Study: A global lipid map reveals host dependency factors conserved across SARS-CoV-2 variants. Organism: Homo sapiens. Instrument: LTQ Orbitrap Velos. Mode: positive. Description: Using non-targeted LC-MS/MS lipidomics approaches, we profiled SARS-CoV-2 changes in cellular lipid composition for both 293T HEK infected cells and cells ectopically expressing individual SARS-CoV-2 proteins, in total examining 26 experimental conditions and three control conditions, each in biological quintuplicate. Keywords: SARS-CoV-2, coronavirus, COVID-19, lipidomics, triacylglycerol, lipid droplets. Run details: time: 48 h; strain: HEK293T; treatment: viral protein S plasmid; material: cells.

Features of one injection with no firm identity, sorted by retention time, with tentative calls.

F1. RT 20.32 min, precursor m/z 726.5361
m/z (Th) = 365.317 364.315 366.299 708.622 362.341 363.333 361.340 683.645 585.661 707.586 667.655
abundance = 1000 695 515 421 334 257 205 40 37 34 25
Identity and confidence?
Ion formula probably C41H75NO7P+. The selected precursor is its M+2 isotope peak.

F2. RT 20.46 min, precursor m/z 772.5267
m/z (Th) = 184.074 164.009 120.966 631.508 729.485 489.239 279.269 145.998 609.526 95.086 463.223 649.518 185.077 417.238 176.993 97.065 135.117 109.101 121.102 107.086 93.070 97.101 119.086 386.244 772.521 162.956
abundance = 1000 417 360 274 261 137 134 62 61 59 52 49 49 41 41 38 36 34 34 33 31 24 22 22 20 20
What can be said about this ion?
Mass differences fit C2H8NO4P to 631.508. Ion formula probably C43H76NNaO7P+. Class: Glycerophospholipids.

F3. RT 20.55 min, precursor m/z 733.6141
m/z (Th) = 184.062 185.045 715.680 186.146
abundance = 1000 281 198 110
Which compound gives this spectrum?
Ion formula probably C41H84N2O6P+. The selected precursor is its M+2 isotope peak.

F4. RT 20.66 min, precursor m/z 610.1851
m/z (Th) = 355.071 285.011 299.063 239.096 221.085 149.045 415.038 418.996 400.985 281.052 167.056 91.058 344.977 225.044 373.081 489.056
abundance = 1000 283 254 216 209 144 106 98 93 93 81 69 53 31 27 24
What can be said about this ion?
Reads as siloxane background ion.

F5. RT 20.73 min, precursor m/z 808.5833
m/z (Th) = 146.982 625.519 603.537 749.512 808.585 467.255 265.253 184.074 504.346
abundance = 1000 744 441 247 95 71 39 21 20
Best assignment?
Mass differences fit C3H9N to 749.512. Composition C44H84NNaO8P+; not identified further. Class: Glycerophospholipids.

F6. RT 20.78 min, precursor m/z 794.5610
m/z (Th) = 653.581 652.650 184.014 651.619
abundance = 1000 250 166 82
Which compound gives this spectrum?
Ion formula probably C45H79NO8P+. The selected precursor is its M+2 isotope peak.

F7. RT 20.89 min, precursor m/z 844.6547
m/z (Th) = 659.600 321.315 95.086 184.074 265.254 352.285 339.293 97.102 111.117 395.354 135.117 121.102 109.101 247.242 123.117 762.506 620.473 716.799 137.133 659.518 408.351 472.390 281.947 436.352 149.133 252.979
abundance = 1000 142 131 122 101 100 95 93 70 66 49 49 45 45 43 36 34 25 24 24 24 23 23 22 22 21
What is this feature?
Small ions: 111.117 C8H15+, 97.102 C7H13+, 95.086 C7H11+.

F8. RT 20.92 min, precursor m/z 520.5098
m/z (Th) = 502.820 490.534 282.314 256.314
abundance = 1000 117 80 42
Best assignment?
Ion formula probably C34H66NO2+. Much of the strong signal is not assigned to this ion.

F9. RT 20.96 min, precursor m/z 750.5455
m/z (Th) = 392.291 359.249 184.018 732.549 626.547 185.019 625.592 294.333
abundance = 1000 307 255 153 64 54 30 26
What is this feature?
Ion formula probably C43H77NO7P+. A better scan would help confirm this.

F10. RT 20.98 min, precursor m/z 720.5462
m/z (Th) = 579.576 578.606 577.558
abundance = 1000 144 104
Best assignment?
Ion formula probably C39H77NO8P+. The selected precursor is its M+2 isotope peak.

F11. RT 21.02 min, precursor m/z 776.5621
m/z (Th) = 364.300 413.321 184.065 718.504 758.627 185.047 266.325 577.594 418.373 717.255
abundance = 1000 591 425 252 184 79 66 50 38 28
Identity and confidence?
Probably PE 40:5, C45H80NO8P, as [M+H-H2O]+. A better scan would help confirm this.

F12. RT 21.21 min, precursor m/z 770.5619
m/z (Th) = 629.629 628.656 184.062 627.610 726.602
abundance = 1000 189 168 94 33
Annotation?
Ion formula probably C43H79NO8P+. The selected precursor is its M+2 isotope peak.

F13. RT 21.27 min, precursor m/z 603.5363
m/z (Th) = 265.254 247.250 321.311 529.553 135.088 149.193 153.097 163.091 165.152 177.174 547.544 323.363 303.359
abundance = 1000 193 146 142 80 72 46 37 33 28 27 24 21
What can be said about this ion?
Likely formula C39H72O5 ([M+H-H2O]+, ion C39H71O4+). Class: Glycerolipids. A better scan would help confirm this.

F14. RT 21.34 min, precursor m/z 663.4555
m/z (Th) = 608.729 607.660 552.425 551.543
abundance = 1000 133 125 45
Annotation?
Composition C42H64O4P+; not identified further. A better scan would help confirm this. Much of the strong signal is not assigned to this ion.

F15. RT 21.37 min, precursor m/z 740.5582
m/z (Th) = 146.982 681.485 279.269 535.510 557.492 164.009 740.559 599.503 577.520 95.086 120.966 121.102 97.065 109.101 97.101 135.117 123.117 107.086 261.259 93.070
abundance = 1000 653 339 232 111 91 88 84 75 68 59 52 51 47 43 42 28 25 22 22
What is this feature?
Mass differences fit C3H9N to 681.485. Likely formula C40H80NO7P ([M+Na]+, ion C40H80NNaO7P+). Class: Glycerophospholipids.

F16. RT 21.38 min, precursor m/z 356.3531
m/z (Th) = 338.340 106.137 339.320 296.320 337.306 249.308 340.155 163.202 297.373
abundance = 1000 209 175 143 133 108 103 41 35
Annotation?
Composition C22H46NO2+; not identified further.

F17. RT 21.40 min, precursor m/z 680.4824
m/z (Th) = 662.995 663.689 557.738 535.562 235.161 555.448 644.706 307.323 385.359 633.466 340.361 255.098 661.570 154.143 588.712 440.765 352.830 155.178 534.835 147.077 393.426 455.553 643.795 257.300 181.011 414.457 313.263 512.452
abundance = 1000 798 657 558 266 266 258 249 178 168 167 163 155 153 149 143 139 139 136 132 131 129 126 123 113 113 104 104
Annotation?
Ion formula probably C42H67NO4P+. This ion alone may not settle the call. Much of the strong signal is not assigned to this ion.

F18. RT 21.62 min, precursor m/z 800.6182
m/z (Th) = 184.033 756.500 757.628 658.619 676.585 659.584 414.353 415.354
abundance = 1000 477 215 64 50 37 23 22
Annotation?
Ion formula probably C45H87NO8P+.

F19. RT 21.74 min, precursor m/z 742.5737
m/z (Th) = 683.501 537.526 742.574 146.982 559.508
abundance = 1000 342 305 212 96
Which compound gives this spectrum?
Mass differences fit C3H9N to 683.501. Ion formula probably C40H82NNaO7P+. Class: Glycerophospholipids.
